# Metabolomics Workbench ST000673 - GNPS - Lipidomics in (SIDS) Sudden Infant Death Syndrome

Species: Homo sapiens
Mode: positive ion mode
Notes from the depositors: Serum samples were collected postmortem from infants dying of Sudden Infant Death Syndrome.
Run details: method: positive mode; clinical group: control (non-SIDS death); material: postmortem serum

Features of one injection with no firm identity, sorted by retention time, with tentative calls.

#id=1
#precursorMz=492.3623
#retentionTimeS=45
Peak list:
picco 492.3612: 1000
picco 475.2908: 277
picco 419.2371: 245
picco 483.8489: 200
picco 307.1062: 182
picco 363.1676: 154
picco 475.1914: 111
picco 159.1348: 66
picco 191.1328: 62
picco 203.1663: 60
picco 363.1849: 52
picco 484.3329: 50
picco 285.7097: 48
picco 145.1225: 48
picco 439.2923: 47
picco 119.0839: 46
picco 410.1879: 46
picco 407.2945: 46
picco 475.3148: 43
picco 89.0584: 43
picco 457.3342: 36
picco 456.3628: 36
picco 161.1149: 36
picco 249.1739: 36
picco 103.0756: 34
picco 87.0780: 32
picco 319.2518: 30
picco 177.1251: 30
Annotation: Low-mass fragments fit 145.1225 C8H17O2+, 103.0756 C5H11O2+. Formula: undetermined. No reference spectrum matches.

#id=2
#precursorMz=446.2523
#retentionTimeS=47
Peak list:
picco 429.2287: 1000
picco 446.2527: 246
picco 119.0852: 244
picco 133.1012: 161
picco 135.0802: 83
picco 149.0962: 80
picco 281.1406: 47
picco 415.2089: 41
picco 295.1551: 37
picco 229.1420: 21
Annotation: Candidate ion formulas, none certain: C25H36NO6+, score 0.81. Top candidate: [M+NH4]+ of C25H32O6. If C25H36NO6+: main product ions: 429.2287 C25H33O6+, 149.0962 C10H13O+, 135.0802 C9H11O+, 133.1012 C10H13+, 119.0852 C9H11+. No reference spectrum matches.

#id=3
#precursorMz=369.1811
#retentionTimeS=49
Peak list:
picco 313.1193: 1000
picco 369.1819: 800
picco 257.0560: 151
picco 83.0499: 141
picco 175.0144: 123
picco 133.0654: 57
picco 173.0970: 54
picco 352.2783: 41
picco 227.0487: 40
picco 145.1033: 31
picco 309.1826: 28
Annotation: Tentative composition C21H25N2O4+. Estimated probability 0.73.
Fragment ions: 83.0499 = C5H7O+; 133.0654 = C9H9O+; 173.0970 = C12H13O+; 257.0560 = C13H9N2O4+; 313.1193 = C17H17N2O4+ (C4H8 lost); 369.1819 = C21H25N2O4+ (precursor)

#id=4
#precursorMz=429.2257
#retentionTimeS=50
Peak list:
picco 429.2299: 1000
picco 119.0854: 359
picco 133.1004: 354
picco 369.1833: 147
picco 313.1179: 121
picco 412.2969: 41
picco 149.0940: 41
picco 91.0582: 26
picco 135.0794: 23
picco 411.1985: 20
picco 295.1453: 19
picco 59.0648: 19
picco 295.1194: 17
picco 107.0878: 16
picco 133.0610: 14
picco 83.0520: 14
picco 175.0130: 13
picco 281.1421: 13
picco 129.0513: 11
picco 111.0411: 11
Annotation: Low-mass fragments fit 133.1004 C10H13+, 119.0854 C9H11+. Formula: undetermined. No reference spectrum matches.

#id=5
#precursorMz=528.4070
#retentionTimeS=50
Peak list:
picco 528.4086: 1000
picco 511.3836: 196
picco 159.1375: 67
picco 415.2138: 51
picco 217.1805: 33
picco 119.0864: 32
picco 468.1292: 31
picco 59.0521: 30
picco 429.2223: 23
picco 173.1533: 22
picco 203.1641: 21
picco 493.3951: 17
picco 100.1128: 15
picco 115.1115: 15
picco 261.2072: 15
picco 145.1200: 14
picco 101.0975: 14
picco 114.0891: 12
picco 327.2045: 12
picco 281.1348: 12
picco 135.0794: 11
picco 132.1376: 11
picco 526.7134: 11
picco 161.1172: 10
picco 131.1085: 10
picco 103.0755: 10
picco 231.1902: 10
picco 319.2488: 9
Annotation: Candidate ion formulas, none certain: C30H58NO4S+, score 0.76. If C30H58NO4S+: assigned ions: 511.3836 C30H55O4S+, 261.2072 C14H29O4+, 217.1805 C12H25O3+, 203.1641 C11H23O3+, 173.1533 C10H21O2+, 161.1172 C8H17O3+, 159.1375 C9H19O2+, 119.0864 C9H11+, 115.1115 C7H15O+, 103.0755 C5H11O2+. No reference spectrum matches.

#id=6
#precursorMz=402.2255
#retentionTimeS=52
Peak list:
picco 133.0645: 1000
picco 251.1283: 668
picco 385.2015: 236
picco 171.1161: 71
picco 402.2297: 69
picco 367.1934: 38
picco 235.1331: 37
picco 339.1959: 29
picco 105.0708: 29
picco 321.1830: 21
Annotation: Tentative composition C23H32NO5+. Estimated probability 0.67.
Fragment ions: 133.0645 = C9H9O+; 171.1161 = C13H15+; 251.1283 = C14H19O4+; 385.2015 = C23H29O5+ (NH3 lost); 402.2297 = C23H32NO5+ (precursor)

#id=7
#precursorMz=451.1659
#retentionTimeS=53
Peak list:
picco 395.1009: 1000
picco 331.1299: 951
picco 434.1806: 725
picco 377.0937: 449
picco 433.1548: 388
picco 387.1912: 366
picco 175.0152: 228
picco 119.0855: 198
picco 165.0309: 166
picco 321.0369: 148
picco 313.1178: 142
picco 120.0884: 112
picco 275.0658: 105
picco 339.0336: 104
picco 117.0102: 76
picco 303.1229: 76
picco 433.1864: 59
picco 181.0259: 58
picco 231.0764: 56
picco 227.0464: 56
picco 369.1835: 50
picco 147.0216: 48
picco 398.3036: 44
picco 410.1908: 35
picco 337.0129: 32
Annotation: Losses from the precursor: H2O to 433.1548. Low-mass fragments fit 119.0855 C9H11+. Formula: undetermined. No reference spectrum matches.

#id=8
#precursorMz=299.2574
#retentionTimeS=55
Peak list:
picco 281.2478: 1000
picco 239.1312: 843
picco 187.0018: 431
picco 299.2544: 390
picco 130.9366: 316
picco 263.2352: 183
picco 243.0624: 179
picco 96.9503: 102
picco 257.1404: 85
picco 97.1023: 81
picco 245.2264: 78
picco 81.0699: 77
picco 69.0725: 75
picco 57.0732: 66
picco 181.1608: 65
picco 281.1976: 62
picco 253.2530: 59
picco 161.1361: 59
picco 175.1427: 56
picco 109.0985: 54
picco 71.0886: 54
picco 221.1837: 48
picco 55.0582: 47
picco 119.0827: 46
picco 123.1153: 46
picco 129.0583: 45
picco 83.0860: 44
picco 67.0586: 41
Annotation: The ion is C18H35O3+. Another ion of the same compound would help confirm this.

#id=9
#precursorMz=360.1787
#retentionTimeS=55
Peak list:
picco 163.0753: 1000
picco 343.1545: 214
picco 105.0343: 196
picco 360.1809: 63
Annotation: Tentatively Di(propylene glycol) dibenzoate, CC(COCC(C)OC(=O)c1ccccc1)OC(=O)c1ccccc1 or a related isomer (C20H22O5, [M+NH4]+). Estimated probability 0.58.
Possible structures for C20H22O5 [M+NH4]+ (probability): Di(propylene glycol) dibenzoate, CC(COCC(C)OC(=O)c1ccccc1)OC(=O)c1ccccc1, p=0.40; 3-(3-benzoyloxypropoxy)propyl benzoate, O=C(OCCCOCCCOC(=O)c1ccccc1)c1ccccc1, p=0.08; 2-(2-benzoyloxypropoxy)propyl benzoate, CC(COC(=O)c1ccccc1)OCC(C)OC(=O)c1ccccc1, p=0.04; 2-(1-benzoyloxypropan-2-yloxy)propyl benzoate, CC(COC(=O)c1ccccc1)OC(C)COC(=O)c1ccccc1, p=0.03; not listed, p=0.45
Fragment ions: 105.0343 = C7H5O+; 163.0753 = C10H11O2+; 343.1545 = C20H23O5+ (NH3 lost); 360.1809 = C20H26NO5+ (precursor)

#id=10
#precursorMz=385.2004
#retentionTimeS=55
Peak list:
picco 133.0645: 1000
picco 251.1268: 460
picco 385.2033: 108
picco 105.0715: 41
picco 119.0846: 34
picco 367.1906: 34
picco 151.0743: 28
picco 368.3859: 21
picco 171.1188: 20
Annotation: Likely formula C23H28O5 ([M+H]+, ion C23H29O5+). Estimated probability 0.86.
Fragment ions: 133.0645 = C9H9O+; 251.1268 = C14H19O4+; 385.2033 = C23H29O5+ (precursor)

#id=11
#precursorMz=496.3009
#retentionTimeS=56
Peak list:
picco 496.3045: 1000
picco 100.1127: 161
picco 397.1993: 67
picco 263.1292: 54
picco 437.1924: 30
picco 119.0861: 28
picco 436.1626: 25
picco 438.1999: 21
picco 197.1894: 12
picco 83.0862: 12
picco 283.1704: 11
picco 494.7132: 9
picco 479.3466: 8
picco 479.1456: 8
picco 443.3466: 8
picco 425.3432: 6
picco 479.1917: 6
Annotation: Low-mass fragments fit 119.0861 C9H11+, 100.1127 C6H14N+, 83.0862 C6H11+. Candidate ion formulas, none certain: C23H47NO8P+, score 0.12. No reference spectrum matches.

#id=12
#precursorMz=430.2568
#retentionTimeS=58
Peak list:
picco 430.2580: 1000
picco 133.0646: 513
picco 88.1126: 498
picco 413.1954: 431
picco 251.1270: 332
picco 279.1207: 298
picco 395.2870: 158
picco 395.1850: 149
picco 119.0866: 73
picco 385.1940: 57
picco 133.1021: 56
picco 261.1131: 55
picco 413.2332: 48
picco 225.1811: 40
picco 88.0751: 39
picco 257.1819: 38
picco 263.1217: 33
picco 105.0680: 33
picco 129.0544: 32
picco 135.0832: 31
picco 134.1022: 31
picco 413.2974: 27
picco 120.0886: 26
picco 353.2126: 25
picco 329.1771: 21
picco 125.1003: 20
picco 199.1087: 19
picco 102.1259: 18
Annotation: Low-mass fragments fit 88.1126 C5H14N+, 88.0751 C4H10NO+. Formula: undetermined. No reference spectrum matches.

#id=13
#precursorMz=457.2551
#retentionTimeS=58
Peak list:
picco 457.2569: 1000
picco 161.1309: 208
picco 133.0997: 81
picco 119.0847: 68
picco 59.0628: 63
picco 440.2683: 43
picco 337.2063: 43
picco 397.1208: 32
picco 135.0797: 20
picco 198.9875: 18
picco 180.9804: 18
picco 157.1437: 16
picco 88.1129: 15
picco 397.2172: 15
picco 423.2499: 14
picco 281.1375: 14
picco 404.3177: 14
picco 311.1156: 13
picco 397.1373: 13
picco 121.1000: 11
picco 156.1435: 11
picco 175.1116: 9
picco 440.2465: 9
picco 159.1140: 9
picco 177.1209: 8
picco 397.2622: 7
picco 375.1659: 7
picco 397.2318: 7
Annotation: Low-mass fragments fit 119.0847 C9H11+, 88.1129 C5H14N+. Formula: undetermined. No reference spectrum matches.

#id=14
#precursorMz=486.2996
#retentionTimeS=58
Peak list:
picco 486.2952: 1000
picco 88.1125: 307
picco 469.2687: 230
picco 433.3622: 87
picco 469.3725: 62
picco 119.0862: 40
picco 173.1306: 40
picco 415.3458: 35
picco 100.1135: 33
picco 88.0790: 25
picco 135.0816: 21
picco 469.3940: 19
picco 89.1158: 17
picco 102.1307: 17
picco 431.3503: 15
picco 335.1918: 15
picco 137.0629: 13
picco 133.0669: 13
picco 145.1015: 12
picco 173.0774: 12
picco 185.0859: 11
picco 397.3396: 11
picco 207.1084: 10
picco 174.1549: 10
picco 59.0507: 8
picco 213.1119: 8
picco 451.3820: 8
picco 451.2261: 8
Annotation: Low-mass fragments fit 119.0862 C9H11+, 88.1125 C5H14N+. Formula: undetermined. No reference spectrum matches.

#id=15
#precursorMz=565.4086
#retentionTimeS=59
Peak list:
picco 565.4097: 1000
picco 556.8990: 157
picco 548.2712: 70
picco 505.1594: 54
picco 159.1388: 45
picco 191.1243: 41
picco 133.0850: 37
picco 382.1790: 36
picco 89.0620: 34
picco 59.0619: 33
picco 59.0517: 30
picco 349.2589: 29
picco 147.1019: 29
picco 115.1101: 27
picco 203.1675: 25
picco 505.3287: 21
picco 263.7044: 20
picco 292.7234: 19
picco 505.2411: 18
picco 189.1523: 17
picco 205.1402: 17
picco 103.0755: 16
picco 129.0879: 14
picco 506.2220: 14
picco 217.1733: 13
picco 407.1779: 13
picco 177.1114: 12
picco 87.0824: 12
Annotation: Low-mass fragments fit 159.1388 C9H19O2+, 147.1019 C7H15O3+, 103.0755 C5H11O2+. Formula: undetermined. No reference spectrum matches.

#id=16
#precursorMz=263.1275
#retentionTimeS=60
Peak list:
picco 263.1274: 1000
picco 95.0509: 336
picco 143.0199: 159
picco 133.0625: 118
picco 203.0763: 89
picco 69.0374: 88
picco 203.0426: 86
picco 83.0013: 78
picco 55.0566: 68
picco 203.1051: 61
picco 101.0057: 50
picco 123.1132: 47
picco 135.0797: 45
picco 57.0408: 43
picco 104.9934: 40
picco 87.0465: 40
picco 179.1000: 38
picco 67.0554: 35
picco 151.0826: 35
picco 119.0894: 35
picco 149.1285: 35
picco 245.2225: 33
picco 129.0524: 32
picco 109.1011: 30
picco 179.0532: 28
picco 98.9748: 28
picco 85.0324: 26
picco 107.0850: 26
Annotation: The ion is C15H19O4+. A better scan would help confirm this.

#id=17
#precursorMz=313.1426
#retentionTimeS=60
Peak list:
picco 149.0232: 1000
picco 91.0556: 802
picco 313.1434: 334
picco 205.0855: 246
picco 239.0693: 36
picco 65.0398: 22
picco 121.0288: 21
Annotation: Likely Benzyl butyl phthalate, CCCCOC(=O)c1ccccc1C(=O)OCc1ccccc1 or a close isomer (C19H20O4, [M+H]+). Likely class: Benzene and substituted derivatives. Estimated probability 0.81.
Possible structures for C19H20O4 [M+H]+ (probability): Benzyl butyl phthalate, CCCCOC(=O)c1ccccc1C(=O)OCc1ccccc1, p=0.45; not listed, p=0.55
Fragment ions: 149.0232 = C8H5O3+; 205.0855 = C12H13O3+; 313.1434 = C19H21O4+ (precursor)

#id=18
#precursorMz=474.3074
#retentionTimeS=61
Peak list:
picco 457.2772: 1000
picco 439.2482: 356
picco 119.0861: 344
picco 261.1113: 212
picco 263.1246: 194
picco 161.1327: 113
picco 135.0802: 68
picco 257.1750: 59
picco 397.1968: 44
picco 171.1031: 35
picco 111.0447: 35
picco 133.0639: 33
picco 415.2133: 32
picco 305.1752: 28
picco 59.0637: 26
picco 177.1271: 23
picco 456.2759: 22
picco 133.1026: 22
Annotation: Low-mass fragments fit 161.1327 C12H17+, 119.0861 C9H11+. Formula: undetermined. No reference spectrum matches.

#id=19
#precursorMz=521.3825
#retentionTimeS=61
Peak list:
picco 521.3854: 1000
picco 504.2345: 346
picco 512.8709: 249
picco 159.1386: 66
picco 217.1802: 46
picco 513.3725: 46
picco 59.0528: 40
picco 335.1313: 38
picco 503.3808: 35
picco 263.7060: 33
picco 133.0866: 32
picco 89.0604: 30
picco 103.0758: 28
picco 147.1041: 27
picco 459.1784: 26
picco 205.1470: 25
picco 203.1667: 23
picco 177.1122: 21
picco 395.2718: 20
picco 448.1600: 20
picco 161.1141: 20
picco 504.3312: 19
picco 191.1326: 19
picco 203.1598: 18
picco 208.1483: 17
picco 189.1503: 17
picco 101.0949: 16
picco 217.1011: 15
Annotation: Low-mass fragments fit 159.1386 C9H19O2+, 133.0866 C6H13O3+, 103.0758 C5H11O2+, 89.0604 C4H9O2+. Formula: undetermined. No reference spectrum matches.
